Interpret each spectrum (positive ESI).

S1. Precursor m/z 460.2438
119.086, int 999 [C9H11+]; 417.203, int 433; 297.244, int 305; 135.081, int 250 [C9H11O+]; 399.193, int 123
195.003, int 82 [C3H9NaO6P+]; 120.967, int 68; 460.245, int 65 [precursor]; 133.065, int 63 [C9H9O+]; 107.085, int 54 [C8H11+]
69.033, int 49 [C4H5O+]; 145.998, int 39; 337.233, int 36; 89.059, int 36; 440.383, int 35
176.993, int 33; 129.055, int 30; 396.263, int 28; 176.829, int 26
-> Tentatively the lipid LPE 15:1 (C20H40NO7P, [M+Na]+). Another ion of the same compound would help confirm this. (p = 0.82). Eluted at 9.4 min.

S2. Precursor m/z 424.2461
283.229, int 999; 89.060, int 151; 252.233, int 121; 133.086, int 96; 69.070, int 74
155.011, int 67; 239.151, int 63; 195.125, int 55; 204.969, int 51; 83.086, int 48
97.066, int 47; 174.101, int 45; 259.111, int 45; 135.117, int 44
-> By mass alone: 133.086 C6H13O3+, 89.060 C4H9O2+, 69.070 C5H9+. Often a marker: 89.060 (polyethylene glycol unit); isomers are possible. No formula scored well. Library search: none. Eluted at 9.1 min.

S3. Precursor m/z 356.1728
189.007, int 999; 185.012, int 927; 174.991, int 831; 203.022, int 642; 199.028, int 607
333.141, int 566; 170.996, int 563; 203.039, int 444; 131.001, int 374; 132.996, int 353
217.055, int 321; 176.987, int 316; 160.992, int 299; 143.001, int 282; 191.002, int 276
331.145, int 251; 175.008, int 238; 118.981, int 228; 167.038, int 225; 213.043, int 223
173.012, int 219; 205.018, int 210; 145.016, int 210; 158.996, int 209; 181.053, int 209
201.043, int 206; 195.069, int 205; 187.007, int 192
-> Likely metal adduct ion. (p = 0.70). Eluted at 9.5 min.

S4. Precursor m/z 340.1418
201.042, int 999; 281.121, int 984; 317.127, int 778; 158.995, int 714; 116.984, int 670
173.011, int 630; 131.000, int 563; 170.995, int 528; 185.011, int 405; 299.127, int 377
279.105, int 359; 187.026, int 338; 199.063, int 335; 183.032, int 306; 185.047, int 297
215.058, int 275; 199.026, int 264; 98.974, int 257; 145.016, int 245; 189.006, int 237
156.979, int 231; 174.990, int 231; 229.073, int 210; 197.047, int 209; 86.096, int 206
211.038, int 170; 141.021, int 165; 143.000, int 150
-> By mass alone: 86.096 C5H12N+. Often a marker: 86.096 (leucine or isoleucine immonium); isomers are possible. No formula scored well. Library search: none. Eluted at 9.0 min.

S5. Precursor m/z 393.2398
155.010, int 999 [C3H8O5P+]; 98.984, int 348 [H4O4P+]; 95.085, int 259 [C7H11+]; 81.070, int 191 [C6H9+]; 83.086, int 140 [C6H11+]
109.101, int 137 [C8H13+]; 67.054, int 110 [C5H7+]; 69.070, int 99 [C5H9+]; 97.101, int 91 [C7H13+]; 376.259, int 84
71.085, int 70 [C5H11+]; 89.060, int 70 [C4H9O2+]; 123.117, int 63 [C9H15+]; 85.101, int 59 [C6H13+]; 195.123, int 57
133.086, int 40 [C6H13O3+]; 137.132, int 33; 204.930, int 31
-> Ion formula C19H38O6P+; adduct and structure open. Likely class: Glycerophospholipids. (p = 0.99). Eluted at 9.2 min.

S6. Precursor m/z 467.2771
313.274, int 999 [C19H37O3+]; 155.010, int 548 [C3H8O5P+]; 95.085, int 161 [C7H11+]; 98.984, int 118 [H4O4P+]; 81.070, int 94 [C6H9+]
109.101, int 82 [C8H13+]; 83.085, int 81 [C6H11+]; 69.070, int 59 [C5H9+]; 137.000, int 56 [C3H6O4P+]; 67.054, int 52 [C5H7+]
449.267, int 48 [C22H42O7P+ (loss of H2O)]; 71.085, int 44 [C5H11+]; 85.101, int 41 [C6H13+]; 97.101, int 39; 123.117, int 36
89.060, int 34; 211.036, int 28
-> Tentative composition C22H44O8P+. (p = 0.68). Eluted at 9.5 min.

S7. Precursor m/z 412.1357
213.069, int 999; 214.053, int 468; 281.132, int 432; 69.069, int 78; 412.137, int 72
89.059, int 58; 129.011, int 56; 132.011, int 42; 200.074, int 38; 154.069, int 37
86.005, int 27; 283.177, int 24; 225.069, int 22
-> Ranked ion formulas (unconfirmed): C18H26N3O4S2+ (score 0.59, explains 95%). Top candidate: [M+H]+ of C18H25N3O4S2. Assuming C18H26N3O4S2+: assigned ions: 281.132 C14H21N2O2S+, 214.053 C9H12NO3S+, 132.011 C4H6NO2S+, 129.011 C4H5N2OS+, 69.069 C5H9+. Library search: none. Eluted at 9.2 min.

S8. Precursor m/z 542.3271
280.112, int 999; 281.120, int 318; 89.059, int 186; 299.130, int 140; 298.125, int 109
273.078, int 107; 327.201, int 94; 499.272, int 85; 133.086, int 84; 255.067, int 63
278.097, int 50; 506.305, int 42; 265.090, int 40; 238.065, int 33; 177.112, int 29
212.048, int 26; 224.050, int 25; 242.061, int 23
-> By mass alone: 133.086 C6H13O3+, 89.059 C4H9O2+. Often a marker: 89.059 (polyethylene glycol unit); isomers are possible. No formula scored well. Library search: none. Eluted at 9.0 min.

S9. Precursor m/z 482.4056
89.059, int 999; 283.176, int 720; 133.086, int 666; 183.174, int 221 [C12H23O+]; 341.306, int 179
177.112, int 133; 165.164, int 106 [C12H21+]; 95.086, int 68 [C7H11+]; 239.148, int 63 [C10H23O6+]; 109.101, int 52 [C8H13+]
195.122, int 49 [C8H19O5+]; 124.851, int 49; 214.082, int 47; 173.167, int 45; 224.205, int 45
375.787, int 45; 164.043, int 43
-> Tentatively CCCCCCCCCCCCCOCCOCCOCCOCCOCCOCCO or a related isomer (C25H52O7, [M+NH4]+). Likely class: Organooxygen compounds. (p = 0.51). Eluted at 8.9 min.
Candidates for C25H52O7 [M+NH4]+, with the chance of each: CCCCCCCCCCCCCOCCOCCOCCOCCOCCOCCO: 0.30; not listed: 0.70

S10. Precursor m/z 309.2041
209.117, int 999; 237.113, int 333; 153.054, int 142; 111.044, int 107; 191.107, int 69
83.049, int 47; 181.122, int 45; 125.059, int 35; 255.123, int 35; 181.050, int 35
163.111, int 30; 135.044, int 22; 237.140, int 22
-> By mass alone: 153.054 C8H9O3+, 111.044 C6H7O2+. No formula scored well. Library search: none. Eluted at 8.8 min.

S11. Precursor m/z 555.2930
155.010, int 999 [C3H8O5P+]; 313.275, int 715; 98.984, int 187 [H4O4P+]; 95.085, int 111 [C7H11+]; 393.243, int 101
81.070, int 100 [C6H9+]; 109.101, int 98 [C8H13+]; 89.060, int 56 [C4H9O2+]; 83.086, int 52 [C6H11+]; 133.086, int 48 [C6H13O3+]
317.064, int 47 [C9H18O10P+]; 123.118, int 38
-> Likely the lipid LPI 16:0 (C25H49O12P, [M+H-H2O]+). (p = 0.81). Eluted at 9.3 min.

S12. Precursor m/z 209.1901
55.054, int 999 [C4H7+]; 69.070, int 978 [C5H9+]; 117.959, int 542; 81.070, int 529 [C6H9+]; 95.085, int 504 [C7H11+]
67.054, int 417 [C5H7+]; 93.070, int 361 [C7H9+]; 83.085, int 315 [C6H11+]; 109.101, int 266 [C8H13+]; 135.117, int 249 [C10H15+ (loss of C4H10O)]
79.054, int 249 [C6H7+]; 57.070, int 233 [C4H9+]; 107.085, int 228 [C8H11+]; 121.101, int 209 [C9H13+ (loss of C5H12O)]; 97.101, int 174 [C7H13+]
97.065, int 151 [C6H9O+]; 118.967, int 141; 191.180, int 104 [C14H23+ (loss of H2O)]; 149.132, int 91 [C11H17+ (loss of C3H8O)]; 209.190, int 83 [precursor]
111.080, int 78 [C7H11O+ (loss of C7H14)]; 57.033, int 78 [C3H5O+]; 135.970, int 74; 83.049, int 62 [C5H7O+]; 70.065, int 60
125.096, int 56 [C8H13O+ (loss of C6H12)]; 55.018, int 55 [C3H3O+]; 123.117, int 54 [C9H15+ (loss of C5H10O)]
-> Tentatively the lipid FA 14:1 (C14H26O2, [M+H-H2O]+). (p = 0.60). Eluted at 9.1 min.

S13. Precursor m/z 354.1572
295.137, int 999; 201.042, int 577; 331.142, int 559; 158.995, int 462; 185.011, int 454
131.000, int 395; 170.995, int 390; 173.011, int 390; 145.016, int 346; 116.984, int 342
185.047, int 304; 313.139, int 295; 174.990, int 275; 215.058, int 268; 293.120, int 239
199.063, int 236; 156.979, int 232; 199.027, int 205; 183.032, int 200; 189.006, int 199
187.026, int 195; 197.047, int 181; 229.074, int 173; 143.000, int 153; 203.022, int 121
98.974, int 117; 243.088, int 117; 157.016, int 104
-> No formula scored well. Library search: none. Eluted at 9.4 min.

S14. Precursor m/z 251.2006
57.070, int 999 [C4H9+]; 81.070, int 469 [C6H9+]; 95.085, int 167 [C7H11+]; 67.054, int 162 [C5H7+]; 69.070, int 159 [C5H9+]
177.128, int 152 [C12H17O+ (loss of C4H10O)]; 97.064, int 145 [C6H9O+]; 93.070, int 120 [C7H9+]; 68.997, int 117 [C3HO2+]; 107.085, int 113 [C8H11+]
55.054, int 103 [C4H7+]; 79.054, int 93 [C6H7+]; 109.101, int 81 [C8H13+]; 121.101, int 80 [C9H13+]; 149.060, int 74
55.018, int 72 [C3H3O+]; 195.102, int 62; 91.055, int 55 [C7H7+]; 195.066, int 48; 119.085, int 47 [C9H11+]
110.071, int 46; 205.122, int 45; 139.039, int 43; 167.086, int 42; 105.070, int 40 [C8H9+]
83.085, int 38; 83.049, int 38; 159.116, int 35
-> C16H27O2+; most likely C16H26O2 as [M+H]+. No structure assigned. (p = 0.85). Eluted at 9.2 min.

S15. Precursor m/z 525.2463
155.010, int 999 [C3H8O5P+]; 283.227, int 715 [C17H31O3+]; 98.984, int 262 [H4O4P+]; 209.190, int 171 [C14H25O+]; 135.117, int 166 [C10H15+]
95.085, int 132 [C7H11+]; 109.101, int 89 [C8H13+]; 121.101, int 81 [C9H13+]; 191.179, int 75 [C14H23+]; 81.070, int 55 [C6H9+]
317.064, int 51 [C9H18O10P+]; 97.065, int 45 [C6H9O+]; 283.192, int 42; 81.033, int 39; 93.070, int 37
149.132, int 34; 97.101, int 30; 109.028, int 28; 83.085, int 27; 111.080, int 27
371.241, int 25; 353.233, int 24; 72.085, int 21; 462.371, int 21
-> Tentatively the lipid LPI 14:1 (C23H43O12P, [M+H-H2O]+). (p = 0.66). Eluted at 9.1 min.

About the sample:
Sample origin: Amycolatopsis japonicum
Instrument: Orbitrap ID-X
Preparation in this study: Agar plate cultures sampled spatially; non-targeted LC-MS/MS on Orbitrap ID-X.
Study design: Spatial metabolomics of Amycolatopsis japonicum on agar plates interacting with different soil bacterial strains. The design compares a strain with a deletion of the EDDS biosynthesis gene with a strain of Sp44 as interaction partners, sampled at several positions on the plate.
Run details: setting: agar plate
Title: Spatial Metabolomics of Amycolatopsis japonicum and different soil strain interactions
